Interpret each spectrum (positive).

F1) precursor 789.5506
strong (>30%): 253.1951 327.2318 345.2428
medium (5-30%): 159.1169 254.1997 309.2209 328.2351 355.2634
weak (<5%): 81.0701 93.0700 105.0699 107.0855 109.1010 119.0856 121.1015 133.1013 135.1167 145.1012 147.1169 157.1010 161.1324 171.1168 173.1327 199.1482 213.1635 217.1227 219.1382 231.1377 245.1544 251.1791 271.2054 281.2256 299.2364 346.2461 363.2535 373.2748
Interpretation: Tentative composition C46H77O10+. A better scan would help confirm this. Elutes at 4.5 min.
Annotated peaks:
- 373.2748 C24H37O3+
- 355.2634 C24H35O2+
- 345.2428 C22H33O3+
- 327.2318 C22H31O2+
- 309.2209 C22H29O+
- 253.1951 C19H25+
- 159.1169 C12H15+
- 145.1012 C11H13+
Candidates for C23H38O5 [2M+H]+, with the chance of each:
- Norcholic acid, CC(CC(=O)O)C1CCC2C3C(O)CC4CC(O)CCC4(C)C3CC(O)C12C (0.30)
- Noravicholic acid, CC(CC(=O)O)C1C(O)CC2C3C(O)CC4CC(O)CCC4(C)C3CCC21C (0.12)
- something else (0.58)

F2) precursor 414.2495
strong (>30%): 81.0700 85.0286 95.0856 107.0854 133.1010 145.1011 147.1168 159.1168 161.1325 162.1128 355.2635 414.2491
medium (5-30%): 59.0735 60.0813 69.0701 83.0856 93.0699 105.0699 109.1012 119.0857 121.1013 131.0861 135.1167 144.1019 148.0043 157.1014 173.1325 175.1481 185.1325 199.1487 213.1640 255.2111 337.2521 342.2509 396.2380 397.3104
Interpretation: Likely formula C21H35NO7 ([M+H]+, ion C21H36NO7+). Elutes at 4.5 min.
Annotated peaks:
- 414.2491 C21H36NO7+ precursor
- 396.2380 C21H34NO6+ (loss of H2O)
- 255.2111 C19H27+ (loss of C2H9NO7)
- 213.1640 C16H21+
- 199.1487 C15H19+
- 185.1325 C14H17+
- 175.1481 C13H19+
- 173.1325 C13H17+
- 162.1128 C7H16NO3+
- 161.1325 C12H17+
- 159.1168 C12H15+
- 157.1014 C12H13+
- 147.1168 C11H15+
- 145.1011 C11H13+
- 144.1019 C7H14NO2+
- 135.1167 C10H15+
- 133.1010 C10H13+
- 131.0861 C10H11+
- 121.1013 C9H13+
- 119.0857 C9H11+
- 109.1012 C8H13+
- 107.0854 C8H11+
- 105.0699 C8H9+
- 95.0856 C7H11+
- 93.0699 C7H9+
- 85.0286 C4H5O2+
- 83.0856 C6H11+
- 81.0700 C6H9+
- 69.0701 C5H9+
- 60.0813 C3H10N+

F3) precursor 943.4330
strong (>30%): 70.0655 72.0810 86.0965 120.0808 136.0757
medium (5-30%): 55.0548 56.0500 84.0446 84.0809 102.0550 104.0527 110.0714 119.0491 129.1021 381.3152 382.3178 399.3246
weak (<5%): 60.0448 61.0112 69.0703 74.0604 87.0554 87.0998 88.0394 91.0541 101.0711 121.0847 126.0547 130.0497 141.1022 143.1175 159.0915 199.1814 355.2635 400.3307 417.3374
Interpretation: Small ions: 136.0757 C8H10NO+, 120.0808 C8H10N+, 102.0550 C4H8NO2+, 86.0965 C5H12N+, 84.0809 C5H10N+, 84.0446 C4H6NO+, 72.0810 C4H10N+, 70.0655 C4H8N+, 56.0500 C3H6N+, 55.0548 C4H7+. Commonly read as 136.0757 (tyrosine immonium), 120.0808 (phenylalanine immonium), 86.0965 (leucine or isoleucine immonium), though other structures fit. No confident formula. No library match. Elutes at 4.5 min.

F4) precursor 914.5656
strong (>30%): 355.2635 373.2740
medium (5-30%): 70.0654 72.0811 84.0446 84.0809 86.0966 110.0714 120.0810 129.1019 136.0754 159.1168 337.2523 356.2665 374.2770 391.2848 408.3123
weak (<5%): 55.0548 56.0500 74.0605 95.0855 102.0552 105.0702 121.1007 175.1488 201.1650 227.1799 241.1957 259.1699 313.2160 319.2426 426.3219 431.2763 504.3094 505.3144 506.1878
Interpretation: Small ions: 159.1168 C12H15+, 120.0810 C8H10N+, 110.0714 C5H8N3+, 86.0966 C5H12N+, 84.0809 C5H10N+, 84.0446 C4H6NO+, 72.0811 C4H10N+, 70.0654 C4H8N+. Commonly read as 86.0966 (leucine or isoleucine immonium), 70.0654 (proline immonium), though other structures fit. No confident formula. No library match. Elutes at 4.7 min.

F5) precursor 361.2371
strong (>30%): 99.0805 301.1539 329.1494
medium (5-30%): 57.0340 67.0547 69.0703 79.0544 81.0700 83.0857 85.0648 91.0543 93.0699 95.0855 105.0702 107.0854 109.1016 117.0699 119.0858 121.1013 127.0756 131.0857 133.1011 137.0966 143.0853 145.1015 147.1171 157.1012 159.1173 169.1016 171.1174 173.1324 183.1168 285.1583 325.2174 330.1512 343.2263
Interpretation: Likely formula C22H32O4 ([M+H]+, ion C22H33O4+). Elutes at 4.7 min.
Annotated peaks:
- 343.2263 C22H31O3+ (loss of H2O)
- 325.2174 C22H29O2+ (loss of 2 H2O)
- 183.1168 C14H15+ (loss of C8H18O4)
- 173.1324 C13H17+ (loss of C9H16O4)
- 171.1174 C13H15+ (loss of C9H18O4)
- 169.1016 C13H13+ (loss of C9H20O4)
- 159.1173 C12H15+
- 157.1012 C12H13+
- 147.1171 C11H15+
- 145.1015 C11H13+
- 143.0853 C11H11+
- 137.0966 C9H13O+
- 133.1011 C10H13+
- 131.0857 C10H11+
- 127.0756 C7H11O2+
- 121.1013 C9H13+
- 119.0858 C9H11+
- 117.0699 C9H9+
- 109.1016 C8H13+
- 107.0854 C8H11+
- 105.0702 C8H9+
- 99.0805 C6H11O+
- 95.0855 C7H11+
- 93.0699 C7H9+
- 91.0543 C7H7+
- 85.0648 C5H9O+
- 83.0857 C6H11+
- 81.0700 C6H9+
- 79.0544 C6H7+
- 69.0703 C5H9+
- 67.0547 C5H7+
- 57.0340 C3H5O+
Candidates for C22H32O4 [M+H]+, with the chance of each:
- Iloprost, CC#CCC(C)C(O)C=CC1C(O)CC2CC(=CCCCC(=O)O)CC21 (0.20)
- something else (0.80)

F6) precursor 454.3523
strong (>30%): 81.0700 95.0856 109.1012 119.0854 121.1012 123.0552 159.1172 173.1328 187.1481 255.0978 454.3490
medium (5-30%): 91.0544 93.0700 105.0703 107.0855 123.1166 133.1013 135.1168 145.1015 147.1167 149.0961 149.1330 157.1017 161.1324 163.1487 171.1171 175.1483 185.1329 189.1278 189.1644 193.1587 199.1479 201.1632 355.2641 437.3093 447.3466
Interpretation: Likely formula C26H44O5 ([M+NH4]+, ion C26H48NO5+). Elutes at 4.9 min.
Annotated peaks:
- 454.3490 C26H48NO5+ precursor
- 355.2641 C24H35O2+ (loss of C2H13NO3)
- 201.1632 C15H21+
- 199.1479 C15H19+
- 193.1587 C13H21O+
- 189.1644 C14H21+
- 189.1278 C13H17O+
- 187.1481 C14H19+
- 185.1329 C14H17+
- 175.1483 C13H19+
- 173.1328 C13H17+
- 171.1171 C13H15+
- 163.1487 C12H19+
- 161.1324 C12H17+
- 159.1172 C12H15+
- 157.1017 C12H13+
- 149.1330 C11H17+
- 149.0961 C10H13O+
- 147.1167 C11H15+
- 145.1015 C11H13+
- 135.1168 C10H15+
- 133.1013 C10H13+
- 123.1166 C9H15+
- 121.1012 C9H13+
- 119.0854 C9H11+
- 109.1012 C8H13+
- 107.0855 C8H11+
- 105.0703 C8H9+
- 95.0856 C7H11+
- 93.0700 C7H9+
- 91.0544 C7H7+
- 81.0700 C6H9+

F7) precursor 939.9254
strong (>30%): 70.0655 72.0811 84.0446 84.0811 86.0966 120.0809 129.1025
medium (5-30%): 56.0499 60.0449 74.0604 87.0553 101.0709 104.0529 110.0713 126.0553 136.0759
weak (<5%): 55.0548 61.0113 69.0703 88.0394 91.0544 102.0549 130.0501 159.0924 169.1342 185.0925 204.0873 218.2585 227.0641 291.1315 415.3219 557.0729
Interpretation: Small ions: 136.0759 C8H10NO+, 129.1025 C6H13N2O+, 126.0553 C6H8NO2+, 120.0809 C8H10N+, 110.0713 C5H8N3+, 101.0709 C4H9N2O+, 87.0553 C3H7N2O+, 86.0966 C5H12N+, 84.0811 C5H10N+, 84.0446 C4H6NO+, 74.0604 C3H8NO+, 72.0811 C4H10N+, 70.0655 C4H8N+, 60.0449 C2H6NO+, 56.0499 C3H6N+. Commonly read as 136.0759 (tyrosine immonium), 120.0809 (phenylalanine immonium), 86.0966 (leucine or isoleucine immonium), though other structures fit. No confident formula. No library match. Elutes at 5.1 min.

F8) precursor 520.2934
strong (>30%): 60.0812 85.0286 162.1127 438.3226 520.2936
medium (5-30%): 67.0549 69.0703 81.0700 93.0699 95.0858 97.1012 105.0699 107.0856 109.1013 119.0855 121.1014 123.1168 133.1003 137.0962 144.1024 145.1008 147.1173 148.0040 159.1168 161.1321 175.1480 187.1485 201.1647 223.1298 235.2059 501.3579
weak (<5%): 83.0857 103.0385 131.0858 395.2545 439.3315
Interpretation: Small ions: 162.1127 C7H16NO3+, 161.1321 C12H17+, 159.1168 C12H15+, 147.1173 C11H15+, 145.1008 C11H13+, 144.1024 C7H14NO2+, 137.0962 C9H13O+, 123.1168 C9H15+, 121.1014 C9H13+, 119.0855 C9H11+, 109.1013 C8H13+, 107.0856 C8H11+, 105.0699 C8H9+, 97.1012 C7H13+, 95.0858 C7H11+, 93.0699 C7H9+, 85.0286 C4H5O2+, 81.0700 C6H9+, 69.0703 C5H9+, 67.0549 C5H7+, 60.0812 C3H10N+. Commonly read as 85.0286 (the acylcarnitine marker), though other structures fit. No confident formula. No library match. Elutes at 5.1 min.

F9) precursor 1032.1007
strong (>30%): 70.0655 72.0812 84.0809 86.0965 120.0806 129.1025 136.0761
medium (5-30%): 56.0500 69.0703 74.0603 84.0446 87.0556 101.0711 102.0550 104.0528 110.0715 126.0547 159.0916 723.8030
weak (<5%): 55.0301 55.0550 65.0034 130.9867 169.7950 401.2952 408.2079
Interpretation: Small ions: 159.0916 C10H11N2+, 136.0761 C8H10NO+, 129.1025 C6H13N2O+, 120.0806 C8H10N+, 102.0550 C4H8NO2+, 101.0711 C4H9N2O+, 87.0556 C3H7N2O+, 86.0965 C5H12N+, 84.0809 C5H10N+, 84.0446 C4H6NO+, 74.0603 C3H8NO+, 72.0812 C4H10N+, 70.0655 C4H8N+, 69.0703 C5H9+, 56.0500 C3H6N+. Commonly read as 136.0761 (tyrosine immonium), 120.0806 (phenylalanine immonium), 86.0965 (leucine or isoleucine immonium), though other structures fit. No confident formula. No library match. Elutes at 5.3 min.

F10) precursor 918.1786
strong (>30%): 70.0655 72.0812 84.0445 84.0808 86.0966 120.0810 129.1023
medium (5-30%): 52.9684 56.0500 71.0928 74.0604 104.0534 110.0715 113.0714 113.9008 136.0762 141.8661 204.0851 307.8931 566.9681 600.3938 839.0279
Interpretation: Small ions: 136.0762 C8H10NO+, 129.1023 C6H13N2O+, 120.0810 C8H10N+, 113.0714 C5H9N2O+, 86.0966 C5H12N+, 84.0808 C5H10N+, 84.0445 C4H6NO+, 74.0604 C3H8NO+, 72.0812 C4H10N+, 70.0655 C4H8N+, 56.0500 C3H6N+. Commonly read as 136.0762 (tyrosine immonium), 120.0810 (phenylalanine immonium), 86.0966 (leucine or isoleucine immonium), though other structures fit. No confident formula. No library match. Elutes at 5.5 min.

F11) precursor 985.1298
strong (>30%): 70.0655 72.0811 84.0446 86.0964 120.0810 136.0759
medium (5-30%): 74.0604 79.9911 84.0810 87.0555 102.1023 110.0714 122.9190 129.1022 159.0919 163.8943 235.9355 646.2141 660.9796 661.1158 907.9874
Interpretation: Small ions: 159.0919 C10H11N2+, 136.0759 C8H10NO+, 120.0810 C8H10N+, 102.1023 C4H12N3+, 87.0555 C3H7N2O+, 86.0964 C5H12N+, 84.0810 C5H10N+, 84.0446 C4H6NO+, 74.0604 C3H8NO+, 72.0811 C4H10N+, 70.0655 C4H8N+. Commonly read as 136.0759 (tyrosine immonium), 120.0810 (phenylalanine immonium), 86.0964 (leucine or isoleucine immonium), though other structures fit. No confident formula. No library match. Elutes at 5.7 min.

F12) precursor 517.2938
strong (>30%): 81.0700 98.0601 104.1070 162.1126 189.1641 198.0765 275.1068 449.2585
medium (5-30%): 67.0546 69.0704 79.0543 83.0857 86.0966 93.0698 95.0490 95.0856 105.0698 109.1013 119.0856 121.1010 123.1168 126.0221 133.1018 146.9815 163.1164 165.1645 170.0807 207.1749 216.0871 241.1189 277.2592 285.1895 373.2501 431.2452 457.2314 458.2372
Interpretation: Small ions: 165.1645 C12H21+, 162.1126 C7H16NO3+, 133.1018 C10H13+, 123.1168 C9H15+, 121.1010 C9H13+, 119.0856 C9H11+, 109.1013 C8H13+, 105.0698 C8H9+, 104.1070 C5H14NO+, 98.0601 C5H8NO+, 95.0856 C7H11+, 93.0698 C7H9+, 86.0966 C5H12N+, 83.0857 C6H11+, 81.0700 C6H9+, 79.0543 C6H7+, 69.0704 C5H9+, 67.0546 C5H7+. Commonly read as 104.1070 (choline), though other structures fit. Tentative formulas, best first: C25H45N2O7S+, score 0.20. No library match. Elutes at 5.8 min.

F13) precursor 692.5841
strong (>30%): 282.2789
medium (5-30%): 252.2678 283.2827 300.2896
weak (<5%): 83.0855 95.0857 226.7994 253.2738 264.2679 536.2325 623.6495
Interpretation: Tentative formulas, best first: C42H78NO6+, score 0.45. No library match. Elutes at 5.9 min.

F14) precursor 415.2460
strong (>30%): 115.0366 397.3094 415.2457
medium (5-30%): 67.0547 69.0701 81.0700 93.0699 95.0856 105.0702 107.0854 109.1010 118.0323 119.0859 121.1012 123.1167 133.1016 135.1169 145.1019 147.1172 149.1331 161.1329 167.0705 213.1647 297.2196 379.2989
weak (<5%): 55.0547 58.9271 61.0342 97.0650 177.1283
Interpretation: Small ions: 161.1329 C12H17+, 149.1331 C11H17+, 147.1172 C11H15+, 145.1019 C11H13+, 135.1169 C10H15+, 133.1016 C10H13+, 123.1167 C9H15+, 121.1012 C9H13+, 119.0859 C9H11+, 109.1010 C8H13+, 107.0854 C8H11+, 105.0702 C8H9+, 95.0856 C7H11+, 93.0699 C7H9+, 81.0700 C6H9+, 69.0701 C5H9+, 67.0547 C5H7+. No confident formula. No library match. Elutes at 6.3 min.

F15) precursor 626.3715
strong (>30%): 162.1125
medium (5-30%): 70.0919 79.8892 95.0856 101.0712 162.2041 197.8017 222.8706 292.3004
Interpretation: Small ions: 101.0712 C4H9N2O+, 95.0856 C7H11+. No confident formula. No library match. Elutes at 6.4 min.

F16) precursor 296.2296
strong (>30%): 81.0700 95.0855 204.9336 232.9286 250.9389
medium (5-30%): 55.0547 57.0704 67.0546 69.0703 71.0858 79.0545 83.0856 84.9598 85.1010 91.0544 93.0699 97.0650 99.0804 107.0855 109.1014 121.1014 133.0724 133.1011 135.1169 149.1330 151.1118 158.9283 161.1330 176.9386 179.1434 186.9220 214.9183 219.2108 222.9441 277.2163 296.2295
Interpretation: Tentative composition C18H31O3+. The selected precursor is its M+1 isotope peak. Elutes at 6.5 min.
